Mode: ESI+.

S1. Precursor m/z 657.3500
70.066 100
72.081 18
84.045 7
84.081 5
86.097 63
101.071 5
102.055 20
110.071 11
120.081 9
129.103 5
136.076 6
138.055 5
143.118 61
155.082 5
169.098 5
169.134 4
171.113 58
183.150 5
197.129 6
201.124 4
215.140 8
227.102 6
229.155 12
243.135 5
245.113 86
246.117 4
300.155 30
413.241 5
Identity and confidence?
Small ions: 171.113 C8H15N2O2+, 169.098 C8H13N2O2+, 143.118 C7H15N2O+, 138.055 C7H8NO2+, 136.076 C8H10NO+, 129.103 C6H13N2O+, 120.081 C8H10N+, 110.071 C5H8N3+, 102.055 C4H8NO2+, 86.097 C5H12N+, 84.081 C5H10N+, 84.045 C4H6NO+, 72.081 C4H10N+, 70.066 C4H8N+. Formula candidates: C34H49N4O9+ 0.13. tR 180 s.

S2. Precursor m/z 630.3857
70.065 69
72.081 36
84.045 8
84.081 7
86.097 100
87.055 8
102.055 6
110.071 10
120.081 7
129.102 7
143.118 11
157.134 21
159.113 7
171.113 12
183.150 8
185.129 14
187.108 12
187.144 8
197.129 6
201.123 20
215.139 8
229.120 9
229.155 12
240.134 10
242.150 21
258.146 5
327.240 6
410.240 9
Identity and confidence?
Small ions: 171.113 C8H15N2O2+, 157.134 C8H17N2O+, 143.118 C7H15N2O+, 129.102 C6H13N2O+, 120.081 C8H10N+, 110.071 C5H8N3+, 102.055 C4H8NO2+, 87.055 C3H7N2O+, 86.097 C5H12N+, 84.081 C5H10N+, 84.045 C4H6NO+, 72.081 C4H10N+, 70.065 C4H8N+. Formula candidates: C33H52N5O7+ 0.16. tR 180 s.

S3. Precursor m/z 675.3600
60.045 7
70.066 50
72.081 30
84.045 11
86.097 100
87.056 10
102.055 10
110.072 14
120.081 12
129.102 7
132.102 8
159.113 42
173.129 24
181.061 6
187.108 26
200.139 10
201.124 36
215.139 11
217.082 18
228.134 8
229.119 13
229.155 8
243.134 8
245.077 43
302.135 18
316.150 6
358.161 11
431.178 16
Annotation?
Small ions: 173.129 C8H17N2O2+, 159.113 C7H15N2O2+, 132.102 C6H14NO2+, 129.102 C6H13N2O+, 120.081 C8H10N+, 110.072 C5H8N3+, 102.055 C4H8NO2+, 87.056 C3H7N2O+, 86.097 C5H12N+, 84.045 C4H6NO+, 72.081 C4H10N+, 70.066 C4H8N+, 60.045 C2H6NO+. Formula candidates: C34H51N4O10+ 0.13. tR 182 s.

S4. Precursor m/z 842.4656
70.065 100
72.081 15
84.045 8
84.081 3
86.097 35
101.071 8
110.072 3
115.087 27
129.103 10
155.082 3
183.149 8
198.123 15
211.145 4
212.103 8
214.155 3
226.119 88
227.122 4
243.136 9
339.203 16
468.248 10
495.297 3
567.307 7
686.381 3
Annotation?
Best ion formula, uncertain: C37H64N9O13+. This scan alone may not settle the call. tR 175 s.
Chance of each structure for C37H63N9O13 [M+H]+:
CC(C)CC(N)C(=O)NC(CCC(=O)O)C(=O)NC(CC(=O)O)C(=O)NCC(=O)N1CCCC1C(=O)NC(CCCCN)C(=O)NC(C)C(=O)NC(CC(C)C)C(=O)O, p=0.28
not listed, p=0.72
Annotated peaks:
70.065 = C4H8N+
72.081 = C4H10N+
84.045 = C4H6NO+
86.097 = C5H12N+
101.071 = C4H9N2O+
115.087 = C5H11N2O+
129.103 = C6H13N2O+
183.149 = C10H19N2O+
211.145 = C11H19N2O2+
212.103 = C9H14N3O3+
226.119 = C10H16N3O3+
243.136 = C12H15N6+

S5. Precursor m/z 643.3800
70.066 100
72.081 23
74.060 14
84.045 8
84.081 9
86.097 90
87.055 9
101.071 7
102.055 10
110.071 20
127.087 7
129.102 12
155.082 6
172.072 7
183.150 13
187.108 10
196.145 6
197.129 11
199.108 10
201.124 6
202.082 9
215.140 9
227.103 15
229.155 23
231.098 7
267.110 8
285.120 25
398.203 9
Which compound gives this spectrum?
Small ions: 172.072 C6H10N3O3+, 155.082 C7H11N2O2+, 129.102 C6H13N2O+, 127.087 C6H11N2O+, 110.071 C5H8N3+, 102.055 C4H8NO2+, 101.071 C4H9N2O+, 87.055 C3H7N2O+, 86.097 C5H12N+, 84.081 C5H10N+, 84.045 C4H6NO+, 74.060 C3H8NO+, 72.081 C4H10N+, 70.066 C4H8N+. Formula candidates: C32H55N2O11+ 0.35. tR 175 s.

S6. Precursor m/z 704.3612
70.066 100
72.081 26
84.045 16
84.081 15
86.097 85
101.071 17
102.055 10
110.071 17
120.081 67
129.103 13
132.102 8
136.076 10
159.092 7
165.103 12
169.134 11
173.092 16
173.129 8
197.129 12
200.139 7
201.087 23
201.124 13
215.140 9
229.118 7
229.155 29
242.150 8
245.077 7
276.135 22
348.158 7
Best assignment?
Composition C33H50N7O10+; not identified further. Class: Polypeptides. This scan alone may not settle the call. tR 185 s.
Annotated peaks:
70.066 = C4H8N+
72.081 = C4H10N+
84.045 = C4H6NO+
84.081 = C5H10N+
86.097 = C5H12N+
101.071 = C4H9N2O+
102.055 = C4H8NO2+
110.071 = C5H8N3+
120.081 = C8H10N+
129.103 = C6H13N2O+
132.102 = C6H14NO2+
136.076 = C8H10NO+
159.092 = C10H11N2+
165.103 = C9H13N2O+
169.134 = C9H17N2O+
173.092 = C7H13N2O3+
173.129 = C8H17N2O2+
197.129 = C10H17N2O2+
200.139 = C9H18N3O2+
201.087 = C8H13N2O4+
201.124 = C9H17N2O3+
215.140 = C10H19N2O3+
229.118 = C10H17N2O4+
229.155 = C11H21N2O3+
242.150 = C11H20N3O3+
245.077 = C9H13N2O6+
276.135 = C14H18N3O3+
348.158 = C18H18N7O+

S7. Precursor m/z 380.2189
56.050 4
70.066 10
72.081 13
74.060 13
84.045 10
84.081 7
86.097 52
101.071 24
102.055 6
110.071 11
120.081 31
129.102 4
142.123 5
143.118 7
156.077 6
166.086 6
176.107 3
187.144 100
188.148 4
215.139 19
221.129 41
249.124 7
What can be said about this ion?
Likely formula C19H29N3O5 ([M+H]+, ion C19H30N3O5+). Class: Polypeptides. tR 175 s.
Chance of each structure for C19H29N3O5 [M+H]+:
Thr-Phe-Ile, CCC(C)C(NC(=O)C(Cc1ccccc1)NC(=O)C(N)C(C)O)C(=O)O, p=0.16
Thr-Phe-Leu, CC(C)CC(NC(=O)C(Cc1ccccc1)NC(=O)C(N)C(C)O)C(=O)O, p=0.05
not listed, p=0.79
Annotated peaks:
56.050 = C3H6N+
70.066 = C4H8N+
72.081 = C4H10N+
74.060 = C3H8NO+
84.045 = C4H6NO+
84.081 = C5H10N+
86.097 = C5H12N+
101.071 = C4H9N2O+
102.055 = C4H8NO2+
110.071 = C5H8N3+
120.081 = C8H10N+
129.102 = C6H13N2O+
142.123 = C8H16NO+
143.118 = C7H15N2O+
156.077 = C6H10N3O2+
166.086 = C9H12NO2+
187.144 = C9H19N2O2+ loss of C10H11NO3
215.139 = C10H19N2O3+ loss of C9H11NO2
221.129 = C12H17N2O2+ loss of C7H13NO3
249.124 = C13H17N2O3+ loss of C6H13NO2

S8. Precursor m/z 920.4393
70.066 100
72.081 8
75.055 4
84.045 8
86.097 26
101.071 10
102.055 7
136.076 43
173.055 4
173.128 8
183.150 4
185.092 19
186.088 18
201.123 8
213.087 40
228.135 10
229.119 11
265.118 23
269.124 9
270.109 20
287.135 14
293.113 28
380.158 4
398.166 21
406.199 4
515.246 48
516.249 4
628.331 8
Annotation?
Likely formula C41H61N9O15 ([M+H]+, ion C41H62N9O15+). Class: Polypeptides. tR 176 s.
Annotated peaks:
70.066 = C4H8N+
72.081 = C4H10N+
84.045 = C4H6NO+
86.097 = C5H12N+
101.071 = C4H9N2O+
102.055 = C4H8NO2+
136.076 = C8H10NO+
173.055 = C6H9N2O4+
173.128 = C8H17N2O2+
183.150 = C10H19N2O+
185.092 = C8H13N2O3+
186.088 = C7H12N3O3+
201.123 = C9H17N2O3+
213.087 = C9H13N2O4+
228.135 = C10H18N3O3+
229.119 = C10H17N2O4+
265.118 = C13H17N2O4+
270.109 = C11H16N3O5+
293.113 = C14H17N2O5+

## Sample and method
Species: Mus musculus
Mass spectrometer: Q Exactive
Method: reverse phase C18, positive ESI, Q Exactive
Extract: methanol-water (1:1)
Data set: ABX 3D Mouse Plates 1-16
MassIVE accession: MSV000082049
